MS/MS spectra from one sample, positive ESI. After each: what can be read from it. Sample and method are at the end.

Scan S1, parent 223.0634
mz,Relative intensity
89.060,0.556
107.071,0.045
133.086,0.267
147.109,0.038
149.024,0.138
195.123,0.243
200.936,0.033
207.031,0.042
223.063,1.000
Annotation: Small ions: 107.071 C4H11O3+, 89.060 C4H9O2+. Often a marker: 89.060 (polyethylene glycol unit); isomers are possible. Observed at 0.0 min.

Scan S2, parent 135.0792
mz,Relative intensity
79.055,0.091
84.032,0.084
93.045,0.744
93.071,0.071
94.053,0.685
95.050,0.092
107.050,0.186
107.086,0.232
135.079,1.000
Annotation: Small ions: 107.086 C8H11+, 107.050 C7H7O+, 95.050 C6H7O+, 93.071 C7H9+, 93.045 C5H5N2+, 79.055 C6H7+. Observed at 0.0 min.

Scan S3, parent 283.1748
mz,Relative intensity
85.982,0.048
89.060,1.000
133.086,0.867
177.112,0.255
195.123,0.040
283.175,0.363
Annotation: Small ions: 89.060 C4H9O2+. Often a marker: 89.060 (polyethylene glycol unit); isomers are possible. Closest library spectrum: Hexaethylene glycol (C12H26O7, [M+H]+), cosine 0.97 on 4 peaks; too weak to name it. Observed at 0.0 min.

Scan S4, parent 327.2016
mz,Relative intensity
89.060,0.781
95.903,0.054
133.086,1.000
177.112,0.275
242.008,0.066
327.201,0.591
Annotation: Small ions: 89.060 C4H9O2+. Often a marker: 89.060 (polyethylene glycol unit); isomers are possible. Observed at 0.1 min.

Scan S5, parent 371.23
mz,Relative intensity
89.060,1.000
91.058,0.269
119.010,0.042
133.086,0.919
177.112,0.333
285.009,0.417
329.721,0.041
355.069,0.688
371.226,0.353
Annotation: Small ions: 89.060 C4H9O2+. Often a marker: 89.060 (polyethylene glycol unit); isomers are possible. Observed at 0.1 min.

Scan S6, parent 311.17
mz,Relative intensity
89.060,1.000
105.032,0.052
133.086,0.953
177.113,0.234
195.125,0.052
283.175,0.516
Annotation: Small ions: 89.060 C4H9O2+. Often a marker: 89.060 (polyethylene glycol unit); isomers are possible. Observed at 0.1 min.

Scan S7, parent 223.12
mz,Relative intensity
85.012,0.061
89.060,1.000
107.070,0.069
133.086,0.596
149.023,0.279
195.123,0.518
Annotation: Small ions: 89.060 C4H9O2+. Often a marker: 89.060 (polyethylene glycol unit); isomers are possible. Observed at 0.1 min.

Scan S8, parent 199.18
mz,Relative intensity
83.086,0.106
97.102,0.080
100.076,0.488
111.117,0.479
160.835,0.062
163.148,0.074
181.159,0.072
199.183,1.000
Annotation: Small ions: 111.117 C8H15+, 100.076 C5H10NO+, 97.102 C7H13+, 83.086 C6H11+. Observed at 0.1 min.

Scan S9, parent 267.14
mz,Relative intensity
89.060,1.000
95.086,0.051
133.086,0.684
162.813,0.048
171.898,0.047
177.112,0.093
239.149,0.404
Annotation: Small ions: 95.086 C7H11+, 89.060 C4H9O2+. Often a marker: 89.060 (polyethylene glycol unit); isomers are possible. Observed at 0.1 min.

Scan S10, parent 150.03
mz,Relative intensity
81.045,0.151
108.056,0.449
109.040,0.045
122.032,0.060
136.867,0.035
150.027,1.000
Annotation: Likely inorganic or metal-containing ion. A better scan would help confirm this. (p = 0.75). Observed at 0.1 min.

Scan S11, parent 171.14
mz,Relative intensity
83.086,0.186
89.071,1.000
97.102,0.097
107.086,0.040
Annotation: Small ions: 97.102 C7H13+, 83.086 C6H11+. Observed at 0.1 min.

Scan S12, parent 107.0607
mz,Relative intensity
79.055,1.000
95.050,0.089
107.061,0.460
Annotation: Small ions: 79.055 C6H7+. Observed at 0.1 min.

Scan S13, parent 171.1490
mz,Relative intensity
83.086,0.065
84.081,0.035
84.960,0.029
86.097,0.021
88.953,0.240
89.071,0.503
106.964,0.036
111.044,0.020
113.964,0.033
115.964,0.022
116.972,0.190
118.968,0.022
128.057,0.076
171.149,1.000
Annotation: Small ions: 89.071 C3H9N2O+, 84.081 C5H10N+, 83.086 C6H11+. Observed at 0.1 min.

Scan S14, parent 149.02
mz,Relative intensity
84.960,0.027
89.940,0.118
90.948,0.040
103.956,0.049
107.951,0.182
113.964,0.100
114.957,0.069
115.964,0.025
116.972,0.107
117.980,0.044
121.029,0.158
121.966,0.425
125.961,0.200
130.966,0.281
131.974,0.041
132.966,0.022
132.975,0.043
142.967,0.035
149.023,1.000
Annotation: Likely inorganic or metal-containing ion. (p = 0.80). Observed at 0.1 min.

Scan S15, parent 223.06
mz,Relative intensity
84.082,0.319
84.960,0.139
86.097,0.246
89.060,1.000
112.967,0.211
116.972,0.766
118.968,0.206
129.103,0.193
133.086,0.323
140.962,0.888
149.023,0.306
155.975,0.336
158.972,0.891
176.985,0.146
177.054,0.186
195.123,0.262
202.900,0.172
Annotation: Small ions: 89.060 C4H9O2+. Often a marker: 89.060 (polyethylene glycol unit); isomers are possible. Observed at 0.1 min.

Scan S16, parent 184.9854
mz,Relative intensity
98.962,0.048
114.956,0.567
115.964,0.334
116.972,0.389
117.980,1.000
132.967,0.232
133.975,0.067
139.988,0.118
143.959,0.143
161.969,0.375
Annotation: Likely inorganic or metal-containing ion. (p = 0.80). Observed at 0.1 min.

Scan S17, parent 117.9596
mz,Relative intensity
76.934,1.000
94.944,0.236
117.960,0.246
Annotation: Likely inorganic or metal-containing ion. (p = 0.80). Observed at 0.1 min.

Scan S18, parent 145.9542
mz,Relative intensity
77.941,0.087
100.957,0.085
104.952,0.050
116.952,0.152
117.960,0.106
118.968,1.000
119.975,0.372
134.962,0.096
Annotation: Likely inorganic or metal-containing ion. (p = 0.80). Observed at 0.1 min.

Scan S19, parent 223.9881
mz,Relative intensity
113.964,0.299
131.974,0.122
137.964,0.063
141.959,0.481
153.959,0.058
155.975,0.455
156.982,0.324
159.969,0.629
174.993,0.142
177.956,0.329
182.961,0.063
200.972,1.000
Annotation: Likely inorganic or metal-containing ion. (p = 0.80). Observed at 0.1 min.

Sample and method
Species: Homo sapiens
Instrument: Q Exactive
Run details: material: feces; method: Q Exactive
Project: AMG SeedGrant
MassIVE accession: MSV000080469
